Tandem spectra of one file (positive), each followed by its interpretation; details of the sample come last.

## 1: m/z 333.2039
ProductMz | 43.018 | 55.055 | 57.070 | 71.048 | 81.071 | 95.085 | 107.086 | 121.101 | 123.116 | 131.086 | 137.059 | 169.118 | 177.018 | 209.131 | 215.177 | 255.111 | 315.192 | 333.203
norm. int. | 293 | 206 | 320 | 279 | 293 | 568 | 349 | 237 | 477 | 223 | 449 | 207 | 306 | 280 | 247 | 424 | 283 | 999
assignment | C2H3O+ | C4H7+ | C4H9+ | C4H7O+ | C6H9+ | C7H11+ | C8H11+ | C9H13+ | C9H15+ | C10H11+ | C8H9O2+ | - | C9H5O4+ | - | - | - | C20H27O3+ loss of H2O | C20H29O4+ (precursor)
-> Best ion formula, uncertain: C20H29O4+. Estimated probability 0.82.

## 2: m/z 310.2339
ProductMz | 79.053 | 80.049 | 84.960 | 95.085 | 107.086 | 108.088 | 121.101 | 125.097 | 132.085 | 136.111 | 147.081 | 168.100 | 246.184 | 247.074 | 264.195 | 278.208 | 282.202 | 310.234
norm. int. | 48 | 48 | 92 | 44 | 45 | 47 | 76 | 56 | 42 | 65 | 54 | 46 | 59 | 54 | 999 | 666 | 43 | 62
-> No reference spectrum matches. No confident formula. Losses from the precursor: CH4O to 278.208.

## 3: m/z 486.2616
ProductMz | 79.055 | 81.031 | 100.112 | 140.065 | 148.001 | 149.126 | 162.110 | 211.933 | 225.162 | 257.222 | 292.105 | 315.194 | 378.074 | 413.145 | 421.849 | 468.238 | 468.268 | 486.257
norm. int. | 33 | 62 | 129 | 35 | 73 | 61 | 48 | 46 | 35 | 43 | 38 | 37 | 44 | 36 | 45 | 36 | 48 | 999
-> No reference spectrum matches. No confident formula. Small ions: 100.112 C6H14N+.

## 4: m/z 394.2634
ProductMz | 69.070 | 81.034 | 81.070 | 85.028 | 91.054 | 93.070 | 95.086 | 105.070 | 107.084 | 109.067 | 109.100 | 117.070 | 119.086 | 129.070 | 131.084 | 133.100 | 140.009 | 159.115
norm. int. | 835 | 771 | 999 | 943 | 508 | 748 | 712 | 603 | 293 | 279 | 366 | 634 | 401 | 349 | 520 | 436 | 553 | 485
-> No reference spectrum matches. No confident formula. Small ions: 129.070 C10H9+, 119.086 C9H11+, 117.070 C9H9+, 105.070 C8H9+, 95.086 C7H11+, 93.070 C7H9+, 91.054 C7H7+, 81.070 C6H9+, 69.070 C5H9+. Possible markers: 91.054 (benzyl or tropylium).

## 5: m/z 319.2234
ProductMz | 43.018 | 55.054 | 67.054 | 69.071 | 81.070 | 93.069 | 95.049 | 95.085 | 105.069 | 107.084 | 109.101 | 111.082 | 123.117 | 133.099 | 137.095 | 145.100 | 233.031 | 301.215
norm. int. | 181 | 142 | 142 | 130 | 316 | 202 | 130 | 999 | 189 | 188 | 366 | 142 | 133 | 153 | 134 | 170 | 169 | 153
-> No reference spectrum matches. Candidate ion formulas, none certain: C15H31N2O5+ (score 0.23, explains 78%); C18H32NaO3+ (score 0.10, explains 91%). Small ions: 123.117 C9H15+, 109.101 C8H13+, 105.069 C8H9+, 95.085 C7H11+, 81.070 C6H9+, 69.071 C5H9+, 67.054 C5H7+, 55.054 C4H7+, 43.018 C2H3O+.

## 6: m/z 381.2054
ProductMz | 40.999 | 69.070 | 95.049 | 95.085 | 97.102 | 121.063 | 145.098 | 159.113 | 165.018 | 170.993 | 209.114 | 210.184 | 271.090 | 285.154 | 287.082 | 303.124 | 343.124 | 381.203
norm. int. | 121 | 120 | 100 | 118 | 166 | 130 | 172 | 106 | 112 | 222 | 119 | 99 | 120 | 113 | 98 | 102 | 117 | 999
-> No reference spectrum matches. No confident formula. Small ions: 69.070 C5H9+.

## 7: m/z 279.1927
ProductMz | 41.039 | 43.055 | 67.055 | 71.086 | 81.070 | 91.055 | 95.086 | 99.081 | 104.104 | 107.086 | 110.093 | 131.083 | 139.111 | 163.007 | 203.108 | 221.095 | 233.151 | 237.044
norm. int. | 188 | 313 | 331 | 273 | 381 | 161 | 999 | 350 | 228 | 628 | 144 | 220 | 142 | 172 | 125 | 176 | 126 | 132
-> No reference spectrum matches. Candidate ion formulas, none certain: C17H27O3+ (score 0.21, explains 56%). Losses from the precursor: C2H6O to 233.151. Small ions: 95.086 C7H11+, 81.070 C6H9+, 71.086 C5H11+, 67.055 C5H7+, 43.055 C3H7+, 41.039 C3H5+.

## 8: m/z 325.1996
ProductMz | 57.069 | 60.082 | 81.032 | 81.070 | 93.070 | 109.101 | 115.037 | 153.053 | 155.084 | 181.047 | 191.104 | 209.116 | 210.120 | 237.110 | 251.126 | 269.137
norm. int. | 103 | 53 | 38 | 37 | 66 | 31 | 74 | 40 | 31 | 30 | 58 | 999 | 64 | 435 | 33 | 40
assignment | C4H9+ | - | - | - | C7H9+ | - | C5H7O3+ | - | - | - | - | C12H17O3+ | - | C13H17O4+ loss of C5H12O | - | -
-> Likely formula C18H28O5 ([M+H]+, ion C18H29O5+). Estimated probability 0.73.

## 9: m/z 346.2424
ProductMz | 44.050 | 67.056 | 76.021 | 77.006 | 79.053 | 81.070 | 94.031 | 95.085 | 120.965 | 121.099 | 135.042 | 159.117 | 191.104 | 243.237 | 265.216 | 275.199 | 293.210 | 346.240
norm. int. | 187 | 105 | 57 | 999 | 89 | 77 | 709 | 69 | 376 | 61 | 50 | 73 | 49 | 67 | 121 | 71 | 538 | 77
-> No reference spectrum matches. No confident formula. Small ions: 95.085 C7H11+, 81.070 C6H9+, 44.050 C2H6N+.

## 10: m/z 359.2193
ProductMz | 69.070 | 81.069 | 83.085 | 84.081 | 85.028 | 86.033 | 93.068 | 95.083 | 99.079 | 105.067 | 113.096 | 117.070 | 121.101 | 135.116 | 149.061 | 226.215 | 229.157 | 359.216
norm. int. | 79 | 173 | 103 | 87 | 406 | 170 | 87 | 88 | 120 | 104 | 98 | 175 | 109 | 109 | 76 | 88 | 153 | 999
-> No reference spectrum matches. No confident formula. Small ions: 135.116 C10H15+, 121.101 C9H13+, 117.070 C9H9+, 85.028 C4H5O2+, 84.081 C5H10N+, 83.085 C6H11+, 69.070 C5H9+. Possible markers: 84.081 (lysine or pipecolate immonium).

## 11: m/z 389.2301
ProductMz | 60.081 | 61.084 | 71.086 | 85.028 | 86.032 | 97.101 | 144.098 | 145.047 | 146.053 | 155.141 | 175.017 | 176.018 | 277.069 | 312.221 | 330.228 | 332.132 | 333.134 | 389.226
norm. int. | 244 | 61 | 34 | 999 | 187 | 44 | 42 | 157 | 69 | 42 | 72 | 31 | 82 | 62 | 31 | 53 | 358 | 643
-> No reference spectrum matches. No confident formula. Small ions: 85.028 C4H5O2+, 60.081 C3H10N+. Possible markers: 85.028 (the acylcarnitine marker).

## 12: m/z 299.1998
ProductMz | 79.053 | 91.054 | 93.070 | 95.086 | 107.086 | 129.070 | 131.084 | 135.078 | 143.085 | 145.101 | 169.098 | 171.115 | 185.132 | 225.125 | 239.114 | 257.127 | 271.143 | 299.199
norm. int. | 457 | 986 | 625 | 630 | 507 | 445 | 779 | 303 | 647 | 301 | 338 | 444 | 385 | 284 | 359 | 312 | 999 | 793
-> Best ion formula, uncertain: C20H27O2+.

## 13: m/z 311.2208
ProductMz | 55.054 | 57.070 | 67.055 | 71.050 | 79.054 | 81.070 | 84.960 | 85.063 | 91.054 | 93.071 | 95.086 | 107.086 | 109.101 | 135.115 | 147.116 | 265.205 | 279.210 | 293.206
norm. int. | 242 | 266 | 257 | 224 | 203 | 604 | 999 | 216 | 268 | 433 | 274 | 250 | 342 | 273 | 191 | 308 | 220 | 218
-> The ion is C18H31O4+.

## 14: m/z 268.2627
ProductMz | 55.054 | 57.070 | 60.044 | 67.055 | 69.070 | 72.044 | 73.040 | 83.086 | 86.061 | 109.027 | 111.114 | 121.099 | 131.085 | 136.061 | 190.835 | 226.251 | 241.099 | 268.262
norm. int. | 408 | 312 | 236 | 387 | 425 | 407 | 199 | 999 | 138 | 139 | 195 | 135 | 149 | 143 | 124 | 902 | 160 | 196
assignment | C4H7+ | C4H9+ | C2H6NO+ | C5H7+ | C5H9+ | C3H6NO+ | - | C6H11+ | C4H8NO+ | - | - | - | - | - | - | - | - | C17H34NO+ (precursor)
-> Likely formula C17H33NO ([M+H]+, ion C17H34NO+). Estimated probability 0.79.

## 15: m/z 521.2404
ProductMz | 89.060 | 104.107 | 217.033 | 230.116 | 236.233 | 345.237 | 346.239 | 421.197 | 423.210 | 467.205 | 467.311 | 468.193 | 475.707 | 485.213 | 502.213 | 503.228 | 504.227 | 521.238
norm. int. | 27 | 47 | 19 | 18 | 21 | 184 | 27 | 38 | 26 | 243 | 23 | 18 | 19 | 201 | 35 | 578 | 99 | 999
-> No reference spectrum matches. No confident formula. Losses from the precursor: H2O to 503.228. Small ions: 104.107 C5H14NO+.

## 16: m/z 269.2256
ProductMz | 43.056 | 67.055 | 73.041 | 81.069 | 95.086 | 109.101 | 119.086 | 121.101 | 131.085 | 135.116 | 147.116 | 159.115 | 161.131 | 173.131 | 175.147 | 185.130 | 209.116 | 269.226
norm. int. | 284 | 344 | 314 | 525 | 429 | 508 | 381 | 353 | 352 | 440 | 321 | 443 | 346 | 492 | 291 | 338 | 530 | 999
assignment | - | C5H7+ | - | C6H9+ | C7H11+ | C8H13+ | C9H11+ | C9H13+ | C10H11+ | C10H15+ | C11H15+ | - | C12H17+ | C13H17+ loss of C7H12 | C13H19+ loss of C7H10 | - | - | C20H29+ (precursor)
-> Best ion formula, uncertain: C20H29+. Estimated probability 0.66.

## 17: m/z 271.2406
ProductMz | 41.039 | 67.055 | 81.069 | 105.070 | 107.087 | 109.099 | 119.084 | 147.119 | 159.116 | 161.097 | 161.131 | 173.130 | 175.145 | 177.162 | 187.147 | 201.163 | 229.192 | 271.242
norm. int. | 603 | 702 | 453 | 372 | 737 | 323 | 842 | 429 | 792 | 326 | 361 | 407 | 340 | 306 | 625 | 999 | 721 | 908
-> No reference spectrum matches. No confident formula. Small ions: 105.070 C8H9+, 67.055 C5H7+, 41.039 C3H5+.

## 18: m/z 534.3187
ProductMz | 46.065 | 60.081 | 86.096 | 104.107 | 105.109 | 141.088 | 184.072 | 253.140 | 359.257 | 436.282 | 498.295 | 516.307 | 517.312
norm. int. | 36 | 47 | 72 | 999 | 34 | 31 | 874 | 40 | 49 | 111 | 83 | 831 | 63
assignment | - | C3H10N+ | C5H12N+ | C5H14NO+ | - | - | C5H15NO4P+ | - | C23H35O3+ | C21H43NO6P+ loss of C5H6O2 | C26H45NO6P+ loss of 2 H2O | C26H47NO7P+ loss of H2O | -
-> Probably PC 18:2, C26H48NO8P, as [M+H]+. Estimated probability 0.84.

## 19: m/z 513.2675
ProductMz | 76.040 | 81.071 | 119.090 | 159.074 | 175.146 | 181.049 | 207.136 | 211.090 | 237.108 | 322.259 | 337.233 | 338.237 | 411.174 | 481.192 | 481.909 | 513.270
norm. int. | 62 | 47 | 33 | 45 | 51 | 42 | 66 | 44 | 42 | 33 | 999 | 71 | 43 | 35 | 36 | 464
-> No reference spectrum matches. No confident formula. Losses from the precursor: C6H8O6 to 337.233. Small ions: 76.040 C2H6NO2+.

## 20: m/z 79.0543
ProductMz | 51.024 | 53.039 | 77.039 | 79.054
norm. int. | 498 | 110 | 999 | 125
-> Best ion formula, uncertain: C6H7+.

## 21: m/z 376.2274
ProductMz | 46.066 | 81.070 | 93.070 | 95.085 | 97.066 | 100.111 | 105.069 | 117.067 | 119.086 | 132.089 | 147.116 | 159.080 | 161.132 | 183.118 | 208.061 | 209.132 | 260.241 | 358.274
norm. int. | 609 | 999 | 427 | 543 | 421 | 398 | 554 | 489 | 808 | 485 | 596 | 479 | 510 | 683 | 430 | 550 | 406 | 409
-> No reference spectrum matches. Candidate ion formulas, none certain: C25H30NO2+ (score 0.57, explains 73%). Assuming C25H30NO2+: peaks explained: 209.132 C16H17+, 183.118 C14H15+, 161.132 C12H17+, 159.080 C11H11O+, 147.116 C11H15+, 119.086 C9H11+, 105.069 C8H9+, 100.111 C6H14N+, 97.066 C6H9O+, 95.085 C7H11+, 93.070 C7H9+, 81.070 C6H9+, 46.066 C2H8N+.

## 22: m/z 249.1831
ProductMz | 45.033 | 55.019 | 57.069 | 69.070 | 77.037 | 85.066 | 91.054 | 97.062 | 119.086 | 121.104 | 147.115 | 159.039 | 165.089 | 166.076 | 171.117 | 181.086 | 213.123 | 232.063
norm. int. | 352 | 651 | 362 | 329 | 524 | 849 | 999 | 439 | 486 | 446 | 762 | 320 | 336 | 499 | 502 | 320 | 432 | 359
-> Best ion formula, uncertain: C16H25O2+. Some main peaks are unassigned, so the spectrum may be mixed.

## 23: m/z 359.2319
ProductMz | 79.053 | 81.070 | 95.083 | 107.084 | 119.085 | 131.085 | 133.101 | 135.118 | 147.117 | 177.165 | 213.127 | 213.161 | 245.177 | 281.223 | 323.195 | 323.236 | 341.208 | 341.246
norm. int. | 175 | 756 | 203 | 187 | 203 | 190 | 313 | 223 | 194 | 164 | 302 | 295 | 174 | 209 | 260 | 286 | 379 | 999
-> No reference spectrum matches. No confident formula. Small ions: 147.117 C11H15+, 135.118 C10H15+, 133.101 C10H13+, 81.070 C6H9+.

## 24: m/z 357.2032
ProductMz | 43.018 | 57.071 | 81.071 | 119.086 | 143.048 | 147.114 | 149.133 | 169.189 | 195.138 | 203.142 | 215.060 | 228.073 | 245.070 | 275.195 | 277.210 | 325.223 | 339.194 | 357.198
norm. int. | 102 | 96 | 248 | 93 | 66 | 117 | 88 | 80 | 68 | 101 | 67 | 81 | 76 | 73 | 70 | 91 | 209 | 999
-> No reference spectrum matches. No confident formula. Losses from the precursor: H2O to 339.194. Small ions: 149.133 C11H17+, 119.086 C9H11+, 81.071 C6H9+, 57.071 C4H9+, 43.018 C2H3O+.

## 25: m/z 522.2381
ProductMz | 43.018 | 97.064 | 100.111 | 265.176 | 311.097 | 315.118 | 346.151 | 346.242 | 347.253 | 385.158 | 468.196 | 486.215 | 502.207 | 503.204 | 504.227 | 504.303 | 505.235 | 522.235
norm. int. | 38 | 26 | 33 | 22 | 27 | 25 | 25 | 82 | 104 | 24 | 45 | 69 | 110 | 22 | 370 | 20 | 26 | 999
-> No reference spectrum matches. No confident formula. Losses from the precursor: H2O to 504.227, 2 H2O to 486.215. Small ions: 100.111 C6H14N+, 43.018 C2H3O+.

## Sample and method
Species: Homo sapiens
Instrument: 6545 Q-TOF LC/MS
Study: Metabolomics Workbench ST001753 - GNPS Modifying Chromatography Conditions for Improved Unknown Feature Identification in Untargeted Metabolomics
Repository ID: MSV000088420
